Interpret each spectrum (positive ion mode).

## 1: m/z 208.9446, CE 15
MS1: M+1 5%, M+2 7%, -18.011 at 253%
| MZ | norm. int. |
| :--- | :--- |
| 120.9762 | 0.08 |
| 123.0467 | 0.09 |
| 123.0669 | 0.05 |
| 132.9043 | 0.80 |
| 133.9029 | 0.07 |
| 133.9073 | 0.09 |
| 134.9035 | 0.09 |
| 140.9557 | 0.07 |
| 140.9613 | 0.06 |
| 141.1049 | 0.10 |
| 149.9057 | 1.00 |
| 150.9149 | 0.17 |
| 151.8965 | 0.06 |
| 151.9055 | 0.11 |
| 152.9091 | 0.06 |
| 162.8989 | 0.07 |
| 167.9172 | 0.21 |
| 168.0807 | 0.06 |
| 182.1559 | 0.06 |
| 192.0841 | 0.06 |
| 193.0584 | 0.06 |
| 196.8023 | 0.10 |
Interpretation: Likely inorganic or metal-containing ion. Confidence 0.80. It comes off at 520 s.

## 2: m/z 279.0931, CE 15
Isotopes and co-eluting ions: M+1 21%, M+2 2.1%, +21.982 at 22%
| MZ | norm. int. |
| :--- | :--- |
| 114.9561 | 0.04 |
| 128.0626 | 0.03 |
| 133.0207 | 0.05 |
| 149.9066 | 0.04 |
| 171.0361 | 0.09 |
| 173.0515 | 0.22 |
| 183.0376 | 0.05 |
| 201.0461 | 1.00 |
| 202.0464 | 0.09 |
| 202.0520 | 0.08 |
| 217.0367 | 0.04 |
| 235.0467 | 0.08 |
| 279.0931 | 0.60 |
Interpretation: Tentatively Triphenylphosphine oxide, O=P(c1ccccc1)(c1ccccc1)c1ccccc1 (C18H15OP, [M+H]+). Class: Benzene and substituted derivatives. A better scan would help confirm this. Confidence 0.69. It comes off at 530 s.
Candidates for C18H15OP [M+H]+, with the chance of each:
  69% Triphenylphosphine oxide, O=P(c1ccccc1)(c1ccccc1)c1ccccc1
  31% other
Peak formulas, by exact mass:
  279.0931 = C18H16OP+ precursor
  201.0461 = C12H10OP+ (C6H6 lost)

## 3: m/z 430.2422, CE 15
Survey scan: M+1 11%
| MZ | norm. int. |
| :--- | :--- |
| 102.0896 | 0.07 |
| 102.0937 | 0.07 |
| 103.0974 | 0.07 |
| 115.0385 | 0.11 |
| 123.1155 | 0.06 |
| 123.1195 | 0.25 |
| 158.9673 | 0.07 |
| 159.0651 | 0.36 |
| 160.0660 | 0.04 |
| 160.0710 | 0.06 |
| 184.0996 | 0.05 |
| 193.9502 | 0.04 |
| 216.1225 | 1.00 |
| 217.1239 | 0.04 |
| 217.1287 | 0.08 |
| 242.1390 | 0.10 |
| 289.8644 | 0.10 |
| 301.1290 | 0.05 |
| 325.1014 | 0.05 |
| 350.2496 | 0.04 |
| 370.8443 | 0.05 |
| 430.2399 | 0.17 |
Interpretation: Tentative composition C21H36NO8+. Confidence 0.53. It comes off at 551 s.
Peak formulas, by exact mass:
  430.2399 = C21H36NO8+ precursor
  301.1290 = C14H21O7+
  242.1390 = C12H20NO4+
  216.1225 = C10H18NO4+
  159.0651 = C7H11O4+
  115.0385 = C5H7O3+

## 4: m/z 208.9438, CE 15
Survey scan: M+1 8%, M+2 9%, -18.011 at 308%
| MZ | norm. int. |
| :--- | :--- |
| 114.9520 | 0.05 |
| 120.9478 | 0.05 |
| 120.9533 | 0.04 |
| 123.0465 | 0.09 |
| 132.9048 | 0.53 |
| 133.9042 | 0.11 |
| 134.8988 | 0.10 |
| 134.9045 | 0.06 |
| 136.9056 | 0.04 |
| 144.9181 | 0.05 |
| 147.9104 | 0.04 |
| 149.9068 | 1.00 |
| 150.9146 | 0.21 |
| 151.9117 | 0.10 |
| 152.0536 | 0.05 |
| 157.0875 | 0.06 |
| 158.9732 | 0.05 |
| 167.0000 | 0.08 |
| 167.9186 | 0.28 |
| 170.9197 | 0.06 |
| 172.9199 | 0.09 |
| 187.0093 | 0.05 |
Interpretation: Likely inorganic or metal-containing ion. Confidence 0.80. It comes off at 555 s.

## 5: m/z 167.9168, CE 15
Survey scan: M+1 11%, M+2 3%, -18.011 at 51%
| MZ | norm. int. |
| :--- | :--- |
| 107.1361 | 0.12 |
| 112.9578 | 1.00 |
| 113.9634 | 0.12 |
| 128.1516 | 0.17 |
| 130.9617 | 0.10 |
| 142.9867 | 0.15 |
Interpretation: Likely inorganic or metal-containing ion. Confidence 0.80. It comes off at 560 s.

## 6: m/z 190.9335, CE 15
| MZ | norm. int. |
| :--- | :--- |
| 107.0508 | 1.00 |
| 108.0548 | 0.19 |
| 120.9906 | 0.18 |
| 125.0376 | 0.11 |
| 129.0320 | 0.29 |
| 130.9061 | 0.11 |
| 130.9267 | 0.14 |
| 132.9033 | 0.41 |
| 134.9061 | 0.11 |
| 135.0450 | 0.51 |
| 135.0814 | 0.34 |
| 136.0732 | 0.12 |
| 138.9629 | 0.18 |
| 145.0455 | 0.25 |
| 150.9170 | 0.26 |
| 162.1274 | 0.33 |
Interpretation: No confident match or formula. It comes off at 564 s.

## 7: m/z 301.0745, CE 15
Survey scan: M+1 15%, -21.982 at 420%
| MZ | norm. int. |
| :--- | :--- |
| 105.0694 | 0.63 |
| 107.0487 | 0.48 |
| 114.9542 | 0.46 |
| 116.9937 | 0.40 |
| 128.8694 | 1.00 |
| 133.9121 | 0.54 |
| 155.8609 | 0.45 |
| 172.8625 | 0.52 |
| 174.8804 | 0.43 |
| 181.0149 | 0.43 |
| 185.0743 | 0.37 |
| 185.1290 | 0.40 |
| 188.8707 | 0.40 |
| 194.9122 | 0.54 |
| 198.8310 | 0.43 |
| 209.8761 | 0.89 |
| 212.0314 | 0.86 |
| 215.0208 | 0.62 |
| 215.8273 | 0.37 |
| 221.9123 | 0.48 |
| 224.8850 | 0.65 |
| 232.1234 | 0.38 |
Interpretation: Composition C18H15NaOP+; not identified further. Another ion of the same compound would help confirm this. Some main peaks are unassigned, so the spectrum may be mixed. It comes off at 577 s.

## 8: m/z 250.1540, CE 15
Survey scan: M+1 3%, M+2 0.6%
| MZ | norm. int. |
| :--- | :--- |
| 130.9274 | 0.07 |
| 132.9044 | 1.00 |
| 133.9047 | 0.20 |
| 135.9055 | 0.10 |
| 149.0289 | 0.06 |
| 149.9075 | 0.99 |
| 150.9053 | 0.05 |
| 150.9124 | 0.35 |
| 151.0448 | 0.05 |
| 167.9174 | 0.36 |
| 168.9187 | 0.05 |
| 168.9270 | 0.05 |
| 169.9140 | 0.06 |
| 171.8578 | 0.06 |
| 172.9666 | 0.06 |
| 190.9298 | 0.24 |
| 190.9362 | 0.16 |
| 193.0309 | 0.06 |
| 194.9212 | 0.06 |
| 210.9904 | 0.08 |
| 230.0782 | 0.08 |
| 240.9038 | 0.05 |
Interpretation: Likely inorganic or metal-containing ion. Confidence 0.80. It comes off at 582 s.

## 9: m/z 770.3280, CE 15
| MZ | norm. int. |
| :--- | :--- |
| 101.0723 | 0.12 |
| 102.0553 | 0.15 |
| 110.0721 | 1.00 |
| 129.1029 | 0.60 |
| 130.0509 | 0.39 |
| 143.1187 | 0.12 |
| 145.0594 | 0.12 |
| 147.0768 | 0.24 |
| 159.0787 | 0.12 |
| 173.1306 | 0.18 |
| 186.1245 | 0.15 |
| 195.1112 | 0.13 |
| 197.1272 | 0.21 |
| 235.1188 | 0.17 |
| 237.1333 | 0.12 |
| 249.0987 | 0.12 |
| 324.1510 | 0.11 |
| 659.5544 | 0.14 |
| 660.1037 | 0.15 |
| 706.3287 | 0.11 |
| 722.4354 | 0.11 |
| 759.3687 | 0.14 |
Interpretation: Unassigned. The spectrum may be mixed. It comes off at 584 s.

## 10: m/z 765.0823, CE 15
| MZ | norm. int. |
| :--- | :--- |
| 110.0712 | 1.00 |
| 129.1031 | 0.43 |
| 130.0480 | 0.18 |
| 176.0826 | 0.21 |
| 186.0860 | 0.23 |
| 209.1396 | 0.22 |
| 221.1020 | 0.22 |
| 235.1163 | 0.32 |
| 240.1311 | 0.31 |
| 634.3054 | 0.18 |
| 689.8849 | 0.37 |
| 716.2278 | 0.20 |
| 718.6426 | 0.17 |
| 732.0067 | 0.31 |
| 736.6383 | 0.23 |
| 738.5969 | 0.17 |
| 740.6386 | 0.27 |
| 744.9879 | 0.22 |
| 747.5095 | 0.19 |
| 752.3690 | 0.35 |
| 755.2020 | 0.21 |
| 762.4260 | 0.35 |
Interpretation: No annotation. The spectrum may be mixed. It comes off at 584 s.

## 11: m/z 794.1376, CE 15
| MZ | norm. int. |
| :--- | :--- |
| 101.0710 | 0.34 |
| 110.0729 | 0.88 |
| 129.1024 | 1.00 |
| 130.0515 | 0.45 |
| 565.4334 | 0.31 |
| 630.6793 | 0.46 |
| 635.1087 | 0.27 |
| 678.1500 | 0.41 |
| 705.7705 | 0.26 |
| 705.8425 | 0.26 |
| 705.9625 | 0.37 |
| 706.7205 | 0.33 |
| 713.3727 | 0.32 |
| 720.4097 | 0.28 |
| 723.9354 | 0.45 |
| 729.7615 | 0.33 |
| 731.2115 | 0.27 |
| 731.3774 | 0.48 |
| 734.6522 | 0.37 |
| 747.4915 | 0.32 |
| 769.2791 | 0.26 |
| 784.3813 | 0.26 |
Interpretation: Unassigned. The spectrum may be mixed. It comes off at 585 s.

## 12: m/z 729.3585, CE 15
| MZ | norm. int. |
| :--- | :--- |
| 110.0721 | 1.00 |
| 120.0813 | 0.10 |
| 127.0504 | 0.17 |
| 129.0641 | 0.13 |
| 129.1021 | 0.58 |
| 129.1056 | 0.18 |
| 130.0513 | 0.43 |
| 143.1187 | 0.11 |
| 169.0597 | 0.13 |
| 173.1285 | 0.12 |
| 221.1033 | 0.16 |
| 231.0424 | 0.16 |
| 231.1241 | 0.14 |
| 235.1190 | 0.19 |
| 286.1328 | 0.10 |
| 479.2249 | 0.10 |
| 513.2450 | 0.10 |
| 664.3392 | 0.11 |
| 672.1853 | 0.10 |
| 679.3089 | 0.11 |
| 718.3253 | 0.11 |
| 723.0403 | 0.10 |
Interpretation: No confident match or formula. The spectrum may be mixed. It comes off at 585 s.

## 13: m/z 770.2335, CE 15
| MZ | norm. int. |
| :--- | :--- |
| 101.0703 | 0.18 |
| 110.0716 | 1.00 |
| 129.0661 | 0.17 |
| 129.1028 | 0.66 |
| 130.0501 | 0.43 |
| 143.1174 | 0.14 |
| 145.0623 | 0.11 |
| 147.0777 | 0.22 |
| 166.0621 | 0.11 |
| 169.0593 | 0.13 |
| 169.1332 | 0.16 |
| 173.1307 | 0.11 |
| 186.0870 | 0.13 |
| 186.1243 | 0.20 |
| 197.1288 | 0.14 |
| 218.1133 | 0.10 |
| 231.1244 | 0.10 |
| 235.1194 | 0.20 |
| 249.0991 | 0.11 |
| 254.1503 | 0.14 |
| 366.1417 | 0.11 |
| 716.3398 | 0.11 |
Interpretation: Not annotated. The spectrum may be mixed. It comes off at 587 s.

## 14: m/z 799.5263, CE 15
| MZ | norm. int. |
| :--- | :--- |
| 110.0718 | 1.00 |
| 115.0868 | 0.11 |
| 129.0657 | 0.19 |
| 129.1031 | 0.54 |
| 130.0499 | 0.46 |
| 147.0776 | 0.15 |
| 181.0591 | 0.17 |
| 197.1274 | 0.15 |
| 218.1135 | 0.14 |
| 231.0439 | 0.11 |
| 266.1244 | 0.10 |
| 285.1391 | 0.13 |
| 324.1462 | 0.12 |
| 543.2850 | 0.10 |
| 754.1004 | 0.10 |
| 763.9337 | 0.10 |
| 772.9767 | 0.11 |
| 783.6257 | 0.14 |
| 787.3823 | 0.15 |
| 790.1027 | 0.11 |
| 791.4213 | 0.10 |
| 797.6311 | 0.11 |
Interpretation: No confident match or formula. The spectrum may be mixed. It comes off at 588 s.

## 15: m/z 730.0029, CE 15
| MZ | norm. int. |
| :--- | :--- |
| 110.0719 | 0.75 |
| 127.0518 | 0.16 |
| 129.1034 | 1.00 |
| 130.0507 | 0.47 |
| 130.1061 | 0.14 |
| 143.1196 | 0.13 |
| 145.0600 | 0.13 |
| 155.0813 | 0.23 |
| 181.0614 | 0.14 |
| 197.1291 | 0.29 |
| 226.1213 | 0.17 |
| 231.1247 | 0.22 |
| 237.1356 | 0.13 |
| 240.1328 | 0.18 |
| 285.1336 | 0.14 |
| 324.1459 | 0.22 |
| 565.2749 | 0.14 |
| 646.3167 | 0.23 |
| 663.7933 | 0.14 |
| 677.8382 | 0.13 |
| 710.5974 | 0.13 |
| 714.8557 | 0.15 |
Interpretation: Not annotated. The spectrum may be mixed. It comes off at 592 s.

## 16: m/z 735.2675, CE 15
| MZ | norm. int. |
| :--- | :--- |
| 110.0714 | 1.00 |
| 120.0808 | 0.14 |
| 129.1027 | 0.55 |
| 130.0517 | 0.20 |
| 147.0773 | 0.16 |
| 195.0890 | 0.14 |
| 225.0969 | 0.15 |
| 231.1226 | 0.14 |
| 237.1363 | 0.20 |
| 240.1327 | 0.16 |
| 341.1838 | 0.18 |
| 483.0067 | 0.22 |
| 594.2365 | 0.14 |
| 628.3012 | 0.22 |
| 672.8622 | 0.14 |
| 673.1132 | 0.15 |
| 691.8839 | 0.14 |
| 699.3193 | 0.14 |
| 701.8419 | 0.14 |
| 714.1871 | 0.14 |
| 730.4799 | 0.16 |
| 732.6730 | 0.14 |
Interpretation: Not annotated. The spectrum may be mixed. It comes off at 597 s.

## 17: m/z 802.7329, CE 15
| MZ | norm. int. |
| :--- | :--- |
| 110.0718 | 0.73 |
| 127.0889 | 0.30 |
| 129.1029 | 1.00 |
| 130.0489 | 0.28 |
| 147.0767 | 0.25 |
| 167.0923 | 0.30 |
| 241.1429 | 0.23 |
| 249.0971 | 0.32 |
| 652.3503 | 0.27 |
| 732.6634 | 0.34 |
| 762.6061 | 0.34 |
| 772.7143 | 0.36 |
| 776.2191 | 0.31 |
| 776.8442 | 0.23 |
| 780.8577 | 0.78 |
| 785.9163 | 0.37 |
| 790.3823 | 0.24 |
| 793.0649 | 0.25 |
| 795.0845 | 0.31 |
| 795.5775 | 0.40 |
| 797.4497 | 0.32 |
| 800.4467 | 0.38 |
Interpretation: No confident match or formula. The spectrum may be mixed. It comes off at 598 s.

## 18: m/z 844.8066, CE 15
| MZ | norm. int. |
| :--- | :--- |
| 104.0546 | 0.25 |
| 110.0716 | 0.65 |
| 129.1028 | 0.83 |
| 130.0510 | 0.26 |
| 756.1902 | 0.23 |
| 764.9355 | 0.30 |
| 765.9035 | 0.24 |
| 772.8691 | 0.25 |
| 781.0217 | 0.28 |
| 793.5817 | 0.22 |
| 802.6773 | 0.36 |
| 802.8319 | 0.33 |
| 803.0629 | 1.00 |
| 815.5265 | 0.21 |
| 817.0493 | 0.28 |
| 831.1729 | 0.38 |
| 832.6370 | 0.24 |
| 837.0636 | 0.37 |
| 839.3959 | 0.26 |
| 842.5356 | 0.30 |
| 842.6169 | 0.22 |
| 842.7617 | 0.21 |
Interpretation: No confident match or formula. The spectrum may be mixed. It comes off at 602 s.

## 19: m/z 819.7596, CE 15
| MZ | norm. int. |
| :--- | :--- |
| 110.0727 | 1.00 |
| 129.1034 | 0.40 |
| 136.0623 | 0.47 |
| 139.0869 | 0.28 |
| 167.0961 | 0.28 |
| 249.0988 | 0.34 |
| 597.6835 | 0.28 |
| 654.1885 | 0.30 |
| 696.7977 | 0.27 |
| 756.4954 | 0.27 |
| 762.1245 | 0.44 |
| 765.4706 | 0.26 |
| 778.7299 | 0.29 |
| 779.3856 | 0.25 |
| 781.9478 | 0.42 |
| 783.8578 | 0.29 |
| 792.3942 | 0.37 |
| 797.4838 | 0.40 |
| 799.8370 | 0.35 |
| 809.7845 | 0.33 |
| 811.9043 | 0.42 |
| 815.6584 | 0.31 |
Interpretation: Not annotated. The spectrum may be mixed. It comes off at 603 s.

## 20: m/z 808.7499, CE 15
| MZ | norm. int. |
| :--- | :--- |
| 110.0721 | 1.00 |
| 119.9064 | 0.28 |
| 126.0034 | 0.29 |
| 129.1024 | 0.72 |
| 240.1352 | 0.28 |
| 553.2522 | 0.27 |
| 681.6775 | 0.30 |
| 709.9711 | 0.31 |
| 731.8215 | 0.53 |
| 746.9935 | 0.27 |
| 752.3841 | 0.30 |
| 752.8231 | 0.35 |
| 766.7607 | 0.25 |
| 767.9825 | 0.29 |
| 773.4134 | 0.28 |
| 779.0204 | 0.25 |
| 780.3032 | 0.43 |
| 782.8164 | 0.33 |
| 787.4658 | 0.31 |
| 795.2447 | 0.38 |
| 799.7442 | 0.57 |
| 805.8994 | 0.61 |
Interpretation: No confident match or formula. The spectrum may be mixed. It comes off at 613 s.

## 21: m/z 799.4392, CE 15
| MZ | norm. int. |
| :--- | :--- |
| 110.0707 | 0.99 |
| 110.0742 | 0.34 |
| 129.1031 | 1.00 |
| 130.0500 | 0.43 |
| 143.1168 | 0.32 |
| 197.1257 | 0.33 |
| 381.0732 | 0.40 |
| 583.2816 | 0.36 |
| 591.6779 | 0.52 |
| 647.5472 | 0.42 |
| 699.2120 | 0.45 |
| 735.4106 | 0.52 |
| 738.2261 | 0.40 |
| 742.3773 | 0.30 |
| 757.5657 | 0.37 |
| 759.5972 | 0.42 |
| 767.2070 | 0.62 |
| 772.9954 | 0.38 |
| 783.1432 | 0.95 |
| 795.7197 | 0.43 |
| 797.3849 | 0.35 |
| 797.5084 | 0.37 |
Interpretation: No annotation. The spectrum may be mixed. It comes off at 615 s.

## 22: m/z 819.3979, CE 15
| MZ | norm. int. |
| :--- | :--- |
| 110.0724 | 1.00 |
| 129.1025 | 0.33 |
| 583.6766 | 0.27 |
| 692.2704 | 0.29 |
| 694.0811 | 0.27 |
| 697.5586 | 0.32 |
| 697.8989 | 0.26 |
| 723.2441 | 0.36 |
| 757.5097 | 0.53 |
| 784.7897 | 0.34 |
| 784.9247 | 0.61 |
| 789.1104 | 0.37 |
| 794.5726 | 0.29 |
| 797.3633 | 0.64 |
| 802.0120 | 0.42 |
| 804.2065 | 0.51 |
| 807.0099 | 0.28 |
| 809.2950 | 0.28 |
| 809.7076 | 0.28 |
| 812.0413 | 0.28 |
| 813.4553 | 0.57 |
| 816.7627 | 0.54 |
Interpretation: Unknown. The spectrum may be mixed. It comes off at 617 s.

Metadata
Mass spectrometer: Waters SYNAPT G2-S
